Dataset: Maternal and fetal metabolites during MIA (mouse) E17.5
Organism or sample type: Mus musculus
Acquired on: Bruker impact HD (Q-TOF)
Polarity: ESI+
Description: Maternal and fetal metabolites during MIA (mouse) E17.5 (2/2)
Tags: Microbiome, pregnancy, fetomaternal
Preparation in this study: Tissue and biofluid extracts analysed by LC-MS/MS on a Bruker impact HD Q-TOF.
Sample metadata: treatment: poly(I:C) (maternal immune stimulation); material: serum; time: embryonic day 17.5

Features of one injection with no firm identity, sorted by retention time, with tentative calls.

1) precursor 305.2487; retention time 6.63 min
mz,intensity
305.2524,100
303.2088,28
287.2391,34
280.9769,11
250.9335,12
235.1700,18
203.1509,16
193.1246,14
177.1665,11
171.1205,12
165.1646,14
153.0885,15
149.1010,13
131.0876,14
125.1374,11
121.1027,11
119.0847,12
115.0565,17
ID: Losses from the precursor: H2O to 287.2391. Fragments with one fitting formula: 165.1646 C12H21+. No confident formula. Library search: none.

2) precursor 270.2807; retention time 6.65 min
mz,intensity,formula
270.2793,100,C17H36NO+ (precursor)
267.7323,2,
254.2622,2,
231.8305,2,
230.7531,2,
229.2351,6,
228.2332,27,C14H30NO+ (C3H6 lost)
214.8611,2,
205.1227,3,
178.0441,3,
144.1348,2,
126.9852,2,
125.0966,2,C8H13O+ (C9H23N lost)
116.1059,2,C6H14NO+ (C11H22 lost)
112.1236,2,
97.1008,2,C7H13+ (C10H23NO lost)
88.0745,2,C4H10NO+ (C13H26 lost)
77.0037,2,
ID: C17H36NO+; most likely C17H35NO as [M+H]+. No structure assigned.
Chance of each structure for C17H35NO [M+H]+: N-propyltetradecanamide, CCCCCCCCCCCCCC(=O)NCCC (16%) | other (84%)

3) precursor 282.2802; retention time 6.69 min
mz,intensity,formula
282.2797,100,C18H36NO+ (precursor)
265.2531,17,C18H33O+ (NH3 lost)
263.2383,3,
247.2420,10,C18H31+ (H2O + NH3 lost)
240.2724,3,
150.1279,2,C10H16N+ (C8H20O lost)
149.1312,4,C11H17+ (C7H19NO lost)
139.1115,3,C9H15O+ (C9H21N lost)
135.1172,5,C10H15+ (C8H21NO lost)
125.1335,4,C9H17+ (C9H19NO lost)
114.0922,3,C6H12NO+ (C12H24 lost)
111.1196,4,
109.0996,3,
107.0849,2,C8H11+ (C10H25NO lost)
100.0785,3,
97.1028,7,
95.0870,2,
83.0849,9,C6H11+ (C12H25NO lost)
ID: Likely the lipid FA 18:1 amide (C18H35NO, [M+H]+).

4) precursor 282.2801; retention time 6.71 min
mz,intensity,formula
282.2804,100,C18H36NO+ (precursor)
265.2513,9,C18H33O+ (NH3 lost)
263.2372,11,
248.2460,4,
247.2437,4,C18H31+ (H2O + NH3 lost)
245.2282,6,
149.1312,6,C11H17+ (C7H19NO lost)
139.1476,4,C10H19+ (C8H17NO lost)
135.1176,4,C10H15+ (C8H21NO lost)
125.0970,4,C8H13O+ (C10H23N lost)
111.1182,8,C8H15+ (C10H21NO lost)
111.0811,7,C7H11O+ (C11H25N lost)
109.1001,7,C8H13+ (C10H23NO lost)
107.0874,5,
97.1015,9,C7H13+ (C11H23NO lost)
95.0876,5,
83.0859,4,C6H11+ (C12H25NO lost)
81.0712,4,C6H9+
ID: The ion is C18H36NO+.

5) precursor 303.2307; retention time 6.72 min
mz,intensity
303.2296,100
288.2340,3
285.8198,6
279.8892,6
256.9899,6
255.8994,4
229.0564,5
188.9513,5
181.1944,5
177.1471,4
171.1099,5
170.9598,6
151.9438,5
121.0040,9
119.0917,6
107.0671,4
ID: Best ion formula, uncertain: C18H32NaO2+. This ion alone may not settle the call.

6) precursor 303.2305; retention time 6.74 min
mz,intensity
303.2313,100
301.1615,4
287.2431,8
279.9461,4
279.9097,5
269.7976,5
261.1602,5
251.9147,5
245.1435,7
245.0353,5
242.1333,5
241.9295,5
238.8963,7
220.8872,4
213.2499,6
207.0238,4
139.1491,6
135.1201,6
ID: Best ion formula, uncertain: C18H32NaO2+. This ion alone may not settle the call.

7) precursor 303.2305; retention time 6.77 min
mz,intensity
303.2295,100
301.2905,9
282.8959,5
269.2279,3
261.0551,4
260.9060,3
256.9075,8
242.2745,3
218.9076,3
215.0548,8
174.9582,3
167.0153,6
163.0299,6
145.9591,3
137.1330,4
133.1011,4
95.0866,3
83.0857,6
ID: Best ion formula, uncertain: C18H32NaO2+. This ion alone may not settle the call.

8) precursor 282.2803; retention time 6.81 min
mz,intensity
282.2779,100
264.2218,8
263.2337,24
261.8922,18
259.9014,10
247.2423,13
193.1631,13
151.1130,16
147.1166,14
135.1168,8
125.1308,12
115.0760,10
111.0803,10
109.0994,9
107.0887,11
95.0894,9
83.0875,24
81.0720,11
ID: Best ion formula, uncertain: C18H36NO+. A better scan would help confirm this.

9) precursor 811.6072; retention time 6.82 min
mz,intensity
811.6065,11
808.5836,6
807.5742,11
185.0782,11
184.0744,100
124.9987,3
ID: A weak lead: PC 38:4, C46H84NO8P, [M+H]+. What was isolated is the M+1 isotope of that ion.

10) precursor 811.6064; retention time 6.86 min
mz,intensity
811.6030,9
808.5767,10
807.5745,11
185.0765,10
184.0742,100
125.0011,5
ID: Likely the lipid PC 38:4 (C46H84NO8P, [M+H]+). What was isolated is the M+1 isotope of that ion.

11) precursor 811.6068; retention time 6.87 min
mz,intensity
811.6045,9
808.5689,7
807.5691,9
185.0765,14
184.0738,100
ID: Likely the lipid PC 38:4 (C46H84NO8P, [M+H]+). What was isolated is the M+1 isotope of that ion.

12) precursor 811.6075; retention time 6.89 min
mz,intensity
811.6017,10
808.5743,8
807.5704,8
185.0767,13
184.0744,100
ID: A weak lead: PC 38:4, C46H84NO8P, [M+H]+. What was isolated is the M+1 isotope of that ion.

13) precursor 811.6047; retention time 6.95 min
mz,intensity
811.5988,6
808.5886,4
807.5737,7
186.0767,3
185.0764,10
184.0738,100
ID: Likely the lipid PC 38:4 (C46H84NO8P, [M+H]+). What was isolated is the M+1 isotope of that ion.

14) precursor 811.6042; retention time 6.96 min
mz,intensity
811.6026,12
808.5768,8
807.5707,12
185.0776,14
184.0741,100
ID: Likely the lipid PC 38:4 (C46H84NO8P, [M+H]+). What was isolated is the M+1 isotope of that ion.

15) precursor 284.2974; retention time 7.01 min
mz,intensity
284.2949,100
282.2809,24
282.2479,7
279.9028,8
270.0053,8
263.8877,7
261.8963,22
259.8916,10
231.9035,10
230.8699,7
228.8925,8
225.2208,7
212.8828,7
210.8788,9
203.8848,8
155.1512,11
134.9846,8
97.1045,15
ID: Best ion formula, uncertain: C18H38NO+. A better scan would help confirm this.

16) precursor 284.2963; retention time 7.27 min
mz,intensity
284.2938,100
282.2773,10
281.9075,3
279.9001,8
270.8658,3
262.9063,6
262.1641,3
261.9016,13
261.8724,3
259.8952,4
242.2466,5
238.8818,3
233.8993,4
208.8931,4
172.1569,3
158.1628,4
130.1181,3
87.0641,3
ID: Best ion formula, uncertain: C18H38NO+. A better scan would help confirm this.

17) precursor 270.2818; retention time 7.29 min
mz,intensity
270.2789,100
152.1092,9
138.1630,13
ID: Best ion formula, uncertain: C17H36NO+. A better scan would help confirm this.

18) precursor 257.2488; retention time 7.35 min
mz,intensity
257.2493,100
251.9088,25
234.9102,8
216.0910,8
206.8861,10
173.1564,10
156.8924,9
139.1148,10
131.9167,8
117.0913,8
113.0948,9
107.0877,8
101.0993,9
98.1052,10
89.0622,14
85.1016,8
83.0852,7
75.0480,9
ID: Best ion formula, uncertain: C16H33O2+. A better scan would help confirm this.

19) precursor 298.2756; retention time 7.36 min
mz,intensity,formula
296.2928,31,
285.9075,14,
275.2601,26,
258.2540,27,
257.2474,100,C16H33O2+ (C2H3N lost)
254.2913,14,
251.9072,9,
239.2403,49,
199.1754,12,
173.1606,13,
156.9626,13,
122.1079,13,
111.0772,12,
109.1011,16,C8H13+ (C10H23NO2 lost)
107.0705,10,
95.0852,31,C7H11+
95.0469,10,
79.0545,9,C6H7+
ID: Best ion formula, uncertain: C18H36NO2+.

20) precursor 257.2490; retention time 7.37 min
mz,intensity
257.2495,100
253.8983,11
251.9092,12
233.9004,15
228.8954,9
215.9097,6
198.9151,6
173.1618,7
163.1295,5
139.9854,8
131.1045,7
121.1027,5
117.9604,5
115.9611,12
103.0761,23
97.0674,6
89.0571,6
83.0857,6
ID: Best ion formula, uncertain: C16H33O2+.

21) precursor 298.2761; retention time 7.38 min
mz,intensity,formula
296.2932,9,
275.2542,41,
258.2505,24,
257.2497,100,C16H33O2+ (C2H3N lost)
257.2106,12,
256.9149,14,
251.9231,10,
240.2402,12,
239.2368,88,C16H31O+ (C2H5NO lost)
210.9223,11,
192.9127,12,
159.1419,11,
111.0798,10,C7H11O+ (C11H25NO lost)
102.9702,10,
97.1063,13,
95.0861,16,C7H11+
86.1004,9,
85.1029,10,
ID: Best ion formula, uncertain: C18H36NO2+.

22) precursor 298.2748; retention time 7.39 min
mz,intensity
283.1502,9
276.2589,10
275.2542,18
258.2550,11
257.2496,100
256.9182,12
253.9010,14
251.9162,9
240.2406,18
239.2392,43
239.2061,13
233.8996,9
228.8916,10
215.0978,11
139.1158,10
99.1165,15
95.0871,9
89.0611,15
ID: The ion is C18H36NO2+.

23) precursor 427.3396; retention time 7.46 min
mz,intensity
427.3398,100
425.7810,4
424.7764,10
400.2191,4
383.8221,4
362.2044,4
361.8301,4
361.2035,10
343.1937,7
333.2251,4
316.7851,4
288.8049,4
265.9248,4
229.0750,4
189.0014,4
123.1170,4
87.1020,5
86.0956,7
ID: Fragments with one fitting formula: 123.1170 C9H15+, 86.0956 C5H12N+. No confident formula. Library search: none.

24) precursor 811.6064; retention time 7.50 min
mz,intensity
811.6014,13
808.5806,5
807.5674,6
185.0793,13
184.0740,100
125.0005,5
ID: Likely the lipid PC 38:4 (C46H84NO8P, [M+H]+). What was isolated is the M+1 isotope of that ion.

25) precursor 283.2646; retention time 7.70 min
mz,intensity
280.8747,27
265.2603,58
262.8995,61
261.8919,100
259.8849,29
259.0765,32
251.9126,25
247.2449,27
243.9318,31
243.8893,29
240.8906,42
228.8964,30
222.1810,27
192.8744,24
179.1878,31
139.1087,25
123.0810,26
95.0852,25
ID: The ion is C18H35O2+. A better scan would help confirm this. Much of the strong signal is not assigned to this ion.
